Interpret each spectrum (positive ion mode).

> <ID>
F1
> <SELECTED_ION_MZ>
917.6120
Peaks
163.1117 7 [C11H15O+]
219.1743 9 [C15H23O+]
415.1761 77 [C23H27O7+]
416.1795 22
471.2384 74 [C27H35O7+]
472.2404 24
527.3003 97 [C31H43O7+]
528.3033 28
563.2286 15 [C32H35O9+]
564.2278 6
583.3654 9 [C35H51O7+]
584.3691 6
619.2910 13 [C36H43O9+]
637.2993 12 [C36H45O10+]
639.4234 6 [C39H59O7+]
675.3503 12 [C40H51O9+]
676.3518 9
693.3635 40 [C40H53O10+]
694.3647 15
695.3729 6
731.4136 17 [C44H59O9+]
732.4172 7
749.4248 100 [C44H61O10+]
750.4284 44
751.4323 15
787.4748 7 [C48H67O9+]
805.4868 21 [C48H69O10+]
806.4916 13
END
[M+H]+ of C56H84O10; best candidate, uncertain: CC(C)(C)c1cc(CCC(=O)OCC(CO)(COC(=O)CCc2cc(C(C)(C)C)c(O)c(C(C)(C)C)c2)COC(=O)CCc2cc(C(C)(C)C)c(O)c(C(C)(C)C)c2)cc(C(C)(C)C)c1O. Confidence 0.66. tR 645 s.
Structure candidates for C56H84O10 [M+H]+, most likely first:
- CC(C)(C)c1cc(CCC(=O)OCC(CO)(COC(=O)CCc2cc(C(C)(C)C)c(O)c(C(C)(C)C)c2)COC(=O)CCc2cc(C(C)(C)C)c(O)c(C(C)(C)C)c2)cc(C(C)(C)C)c1O, p=0.66
- not listed, p=0.34

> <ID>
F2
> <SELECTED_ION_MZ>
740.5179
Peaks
144.1702 9
161.0584 9
184.0738 100 [C5H15NO4P+]
207.0639 19 [C11H11O4+]
235.0600 9
253.0736 14
271.0893 15
277.1561 9 [C13H26O4P+]
305.1045 10
323.1126 21
361.2729 17 [C23H37O3+]
362.1631 10
377.2091 9
378.2796 9
379.2745 9
383.2054 12
541.3659 11 [C30H54O6P+]
551.3640 12
601.3846 9 [C32H58O8P+]
653.4841 21
654.4888 9
663.4807 14
685.4817 24 [C38H70O8P+ (C3H5N lost)]
713.5078 34 [C40H74O8P+ (HCN lost)]
714.5130 9
722.4810 9
738.5496 21
740.5164 38 [C41H75NO8P+ (precursor)]
END
Best ion formula, uncertain: C41H75NO8P+. Confidence 0.58. tR 610 s.

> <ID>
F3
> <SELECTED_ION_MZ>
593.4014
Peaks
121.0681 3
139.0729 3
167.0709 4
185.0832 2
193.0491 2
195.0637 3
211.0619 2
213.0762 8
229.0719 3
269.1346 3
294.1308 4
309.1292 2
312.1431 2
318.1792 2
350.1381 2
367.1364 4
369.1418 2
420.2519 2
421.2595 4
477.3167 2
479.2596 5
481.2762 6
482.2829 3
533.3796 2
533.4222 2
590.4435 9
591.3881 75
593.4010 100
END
Best ion formula, uncertain: C32H58NaO8+. tR 645 s.

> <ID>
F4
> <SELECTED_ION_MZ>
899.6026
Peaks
184.0727 2
203.1436 2
219.1754 100 [C15H23O+]
220.1780 16
681.4375 3
682.4310 2
899.6022 60 [C56H83O9+ (precursor)]
END
Best ion formula, uncertain: C56H83O9+. Confidence 0.67. tR 646 s.
Structure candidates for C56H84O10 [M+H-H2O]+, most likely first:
- CC(C)(C)c1cc(CCC(=O)OCC(CO)(COC(=O)CCc2cc(C(C)(C)C)c(O)c(C(C)(C)C)c2)COC(=O)CCc2cc(C(C)(C)C)c(O)c(C(C)(C)C)c2)cc(C(C)(C)C)c1O, p=0.32
- not listed, p=0.68

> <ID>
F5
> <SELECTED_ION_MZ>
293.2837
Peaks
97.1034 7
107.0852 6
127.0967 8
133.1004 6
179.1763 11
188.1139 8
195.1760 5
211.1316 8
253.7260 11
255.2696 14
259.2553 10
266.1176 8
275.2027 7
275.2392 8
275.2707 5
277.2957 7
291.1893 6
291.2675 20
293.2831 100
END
Best ion formula, uncertain: C20H37O+. tR 622 s.

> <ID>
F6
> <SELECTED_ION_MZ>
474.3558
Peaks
61.9845 1
107.0508 1
125.0602 2 [C7H9O2+]
126.0586 1
135.0397 1
153.0553 10 [C8H9O3+]
154.0588 1
164.1463 1
169.0846 1
171.0644 6 [C8H11O4+]
172.0695 2
187.0760 1 [C12H11O2+]
193.0455 1
197.0822 1 [C10H13O4+]
232.0946 1
233.1031 1
234.1153 1
250.0175 1
250.1042 1
252.1313 1
361.2007 1
362.2316 6 [C21H32NO4+]
363.2322 1
365.1903 2
417.2920 1
446.3652 1 [C28H48NO3+ (CO lost)]
472.3426 3
474.3562 100 [C29H48NO4+ (precursor)]
END
Best ion formula, uncertain: C29H48NO4+. This scan alone may not settle the call. Confidence 0.71. tR 623 s.

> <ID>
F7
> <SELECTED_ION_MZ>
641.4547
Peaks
205.0882 11
207.1445 11
216.1368 29 [C12H19NNaO+]
232.1356 12 [C14H18NO2+]
234.1494 53 [C14H20NO2+]
235.1358 21
244.1308 27 [C13H19NNaO2+]
262.1441 38 [C15H20NO3+]
263.1447 13
278.1399 21 [C15H20NO4+]
280.1568 50 [C15H22NO4+]
281.1581 10
298.1680 20
300.1222 11
302.1334 16
340.1765 19
341.1716 10
365.1923 11 [C18H30NaO6+]
414.2661 18 [C25H36NO4+]
472.2606 16
474.2871 37
477.3199 46
478.3217 20
526.3839 14 [C31H53NNaO4+]
532.2834 12
586.4026 29
639.4318 14
641.4490 100 [C36H62N2NaO6+ (precursor)]
END
Best ion formula, uncertain: C36H62N2NaO6+. Another ion of the same compound would help confirm this. Confidence 0.54. tR 618 s.

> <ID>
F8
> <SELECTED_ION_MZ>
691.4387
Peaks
177.0904 3
187.0744 3
189.0910 2 [C12H13O2+]
205.0860 13 [C12H13O3+]
206.0889 2
223.0972 5 [C12H15O4+]
233.0806 9
234.0831 2
251.0917 41 [C13H15O5+]
252.0966 7
261.1103 2
269.1024 5
270.1075 2
325.1631 3
407.1681 3 [C19H28NaO8+]
459.2636 3 [C23H39O9+]
464.2296 2
467.1901 1
519.2918 9 [C27H44NaO8+]
520.2993 3
576.3539 2
579.3141 3 [C29H48NaO10+]
580.3035 1
631.4147 7 [C35H60NaO8+ (C2H4O2 lost)]
632.4208 4
688.4739 8
689.4760 8
691.4390 100 [C37H64NaO10+ (precursor)]
END
Best ion formula, uncertain: C37H64NaO10+. Confidence 0.59. tR 647 s.

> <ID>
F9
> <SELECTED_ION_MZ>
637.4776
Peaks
133.0973 14 [C5H13N2O2+]
205.1338 23 [C12H17N2O+]
223.1420 27
244.1393 16
251.1385 16 [C13H19N2O3+]
269.1509 70 [C13H21N2O4+]
311.1594 43 [C15H23N2O5+]
317.1895 34 [C23H25O+]
329.1729 16
335.1973 18 [C18H27N2O4+]
336.1973 20 [C22H26NO2+]
353.2030 24
363.2613 31
364.2717 19 [C18H38NO6+]
381.2772 59 [C21H37N2O4+]
423.2853 62 [C23H39N2O5+]
424.2901 17
447.3257 25 [C26H43N2O4+]
465.3329 45 [C26H45N2O5+]
469.2962 16
477.3167 79
478.3226 27
525.3558 30 [C28H49N2O7+]
554.4171 15
577.4561 100 [C34H61N2O5+ (C2H4O2 lost)]
578.4615 28
579.4608 17
637.4795 63 [C36H65N2O7+ (precursor)]
END
Ion C36H65N2O7+, likely [M+H]+ of C36H64N2O7; structure open. Another ion of the same compound would help confirm this. Confidence 0.85. tR 622 s.

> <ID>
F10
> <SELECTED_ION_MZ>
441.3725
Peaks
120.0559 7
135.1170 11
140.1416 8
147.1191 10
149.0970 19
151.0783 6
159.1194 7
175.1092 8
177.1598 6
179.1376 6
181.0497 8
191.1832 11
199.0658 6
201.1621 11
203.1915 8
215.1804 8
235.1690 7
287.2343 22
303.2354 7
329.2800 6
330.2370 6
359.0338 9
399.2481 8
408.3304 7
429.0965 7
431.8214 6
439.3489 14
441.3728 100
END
Best ion formula, uncertain: C30H49O2+. tR 611 s.

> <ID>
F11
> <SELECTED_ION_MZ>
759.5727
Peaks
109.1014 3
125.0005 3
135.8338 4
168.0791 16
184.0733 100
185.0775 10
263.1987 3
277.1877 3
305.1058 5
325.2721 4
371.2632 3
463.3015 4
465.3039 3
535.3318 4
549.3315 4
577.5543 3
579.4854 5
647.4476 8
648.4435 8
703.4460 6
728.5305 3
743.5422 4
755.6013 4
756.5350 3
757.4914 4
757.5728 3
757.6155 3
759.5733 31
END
Likely the lipid PC 34:2 (C42H80NO8P, [M+H]+). The selected precursor is its M+1 isotope peak. Confidence 0.89. tR 604 s.

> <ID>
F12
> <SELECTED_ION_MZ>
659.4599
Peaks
119.0860 2 [C9H11+]
139.1250 4
223.1440 6 [C12H19N2O2+]
224.1316 3
269.1508 13
307.2043 2
333.1432 12
334.1280 10
335.1354 3
353.2086 9
357.2510 5 [C20H34N2NaO2+]
381.2752 5
382.2737 3 [C23H37NNaO2+]
417.2745 9
418.2682 3
419.2762 3
435.2079 3 [C20H32N2NaO7+]
444.3285 3 [C22H47NNaO6+]
445.2694 6 [C23H38N2NaO5+]
446.2525 3 [C23H37NNaO6+]
463.2740 2
465.3342 4
487.3198 5
547.3362 7 [C28H48N2NaO7+]
548.3353 4
599.4402 7 [C34H60N2NaO5+ (C2H4O2 lost)]
600.4366 2
659.4598 100 [C36H64N2NaO7+ (precursor)]
END
Ion C36H64N2NaO7+, likely [M+Na]+ of C36H64N2O7; structure open. Confidence 0.87. tR 622 s.

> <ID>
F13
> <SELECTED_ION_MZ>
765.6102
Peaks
109.1040 7
122.0582 4
126.0698 4
150.0685 4
168.0798 27
184.0737 100 [C5H15NO4P+]
185.0789 7
186.0712 4
233.1184 5 [C14H17O3+]
286.1922 4
337.1017 5
361.2746 4
419.1664 4
463.3020 6
480.3292 4
546.4104 4
577.5548 5 [C38H73O3+]
578.5597 5
579.5472 6 [C36H71N2O3+]
591.3080 5
592.3369 5
627.5368 6
643.4217 4
761.5865 4
762.5836 6
763.4579 17
763.6241 13
765.6098 26 [C41H86N2O8P+ (precursor)]
END
Likely the lipid PC 33:0 (C41H82NO8P, [M+NH4]+). Confidence 0.75. tR 607 s.

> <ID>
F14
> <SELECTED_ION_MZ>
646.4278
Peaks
177.0935 7
205.0846 5
207.1396 6 [C13H19O2+]
216.1000 7 [C11H15NNaO2+]
223.0972 12 [C12H15O4+]
228.1390 5 [C15H18NO+]
234.1486 18
235.1495 8
241.1084 10 [C12H17O5+]
256.1338 9 [C16H18NO2+]
261.1161 5
262.1465 11 [C15H20NO3+]
274.1451 6 [C16H20NO3+]
280.1530 13
283.1169 5
302.1414 6 [C17H20NO4+]
320.1518 10 [C17H22NO5+]
362.1578 5 [C17H25NNaO6+]
417.2219 5
472.2667 14 [C25H39NNaO6+]
474.2827 16 [C25H41NNaO6+]
532.2897 6 [C27H43NNaO8+]
534.3011 13 [C27H45NNaO8+]
584.3942 10
586.4063 15 [C33H57NNaO6+ (C2H4O2 lost)]
589.3681 7 [C32H54NaO8+ (C3H7N lost)]
644.4133 72
646.4290 100 [C35H61NNaO8+ (precursor)]
END
Best ion formula, uncertain: C35H61NNaO8+. This scan alone may not settle the call. Confidence 0.65. tR 612 s.

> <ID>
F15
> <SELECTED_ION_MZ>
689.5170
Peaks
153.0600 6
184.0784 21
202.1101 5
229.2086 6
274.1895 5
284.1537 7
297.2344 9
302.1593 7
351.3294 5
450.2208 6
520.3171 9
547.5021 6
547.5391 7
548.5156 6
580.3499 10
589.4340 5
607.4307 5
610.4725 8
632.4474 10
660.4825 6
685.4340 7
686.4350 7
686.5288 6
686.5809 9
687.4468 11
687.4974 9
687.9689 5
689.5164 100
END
Best ion formula, uncertain: C38H74O8P+. This scan alone may not settle the call. tR 638 s.

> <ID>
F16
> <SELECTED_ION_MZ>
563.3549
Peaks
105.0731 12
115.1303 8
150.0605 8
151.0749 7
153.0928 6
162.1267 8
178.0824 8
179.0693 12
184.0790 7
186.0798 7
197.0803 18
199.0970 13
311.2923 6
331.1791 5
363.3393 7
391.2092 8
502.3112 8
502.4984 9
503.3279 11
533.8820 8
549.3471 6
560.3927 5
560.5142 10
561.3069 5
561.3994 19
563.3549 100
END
Best ion formula, uncertain: C30H52NaO8+. This scan alone may not settle the call. tR 609 s.

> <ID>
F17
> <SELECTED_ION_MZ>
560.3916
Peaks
133.0636 3 [C7H10NaO+]
151.0758 14 [C9H11O2+]
152.0813 3
179.0705 35 [C10H11O3+]
180.0747 4
181.1240 9 [C11H17O2+]
197.0815 33 [C10H13O4+]
198.0848 3
208.1327 4
236.1292 6 [C13H18NO3+]
239.0952 4
257.0995 8 [C10H18NaO6+]
258.1031 3
276.1185 5
279.0872 3
281.0989 3
320.1526 3
336.1417 3 [C15H23NNaO6+]
339.1106 4
369.2272 5
391.2059 14
446.2520 6 [C23H37NNaO6+]
448.2646 13 [C23H39NNaO6+]
449.2660 4
451.2278 7
503.3370 4 [C28H48NaO6+ (C3H7N lost)]
558.3759 41
560.3910 100 [C31H55NNaO6+ (precursor)]
END
Best ion formula, uncertain: C31H55NNaO6+. Confidence 0.59. tR 614 s.

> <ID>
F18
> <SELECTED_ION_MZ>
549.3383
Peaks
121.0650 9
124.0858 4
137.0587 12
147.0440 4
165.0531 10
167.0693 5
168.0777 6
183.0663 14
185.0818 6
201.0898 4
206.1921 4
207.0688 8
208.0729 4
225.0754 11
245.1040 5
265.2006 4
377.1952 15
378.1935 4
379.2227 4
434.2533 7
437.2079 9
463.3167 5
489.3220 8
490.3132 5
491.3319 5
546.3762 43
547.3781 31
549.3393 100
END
No formula scored well. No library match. tR 606 s.

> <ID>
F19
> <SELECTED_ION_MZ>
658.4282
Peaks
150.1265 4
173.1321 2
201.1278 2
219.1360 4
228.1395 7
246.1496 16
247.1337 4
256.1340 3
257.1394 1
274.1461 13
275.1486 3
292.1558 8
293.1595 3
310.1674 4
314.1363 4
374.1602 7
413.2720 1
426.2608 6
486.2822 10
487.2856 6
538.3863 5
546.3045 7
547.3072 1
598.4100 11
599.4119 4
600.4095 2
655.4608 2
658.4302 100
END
Neutral losses: C2H4O2 to 598.4100. Tentative formulas, best first: C33H60N3O10+ 0.10. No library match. tR 626 s.

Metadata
Source: Tunicata
Acquired on: Bruker Maxis qTOF
Preparation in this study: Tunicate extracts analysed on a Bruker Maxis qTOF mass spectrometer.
Material: tunicate extract
Method: Bruker Maxis qTOF
Setting: South Africa marine collection
Title: South African Tunicate Collection
Tags: Tunicates
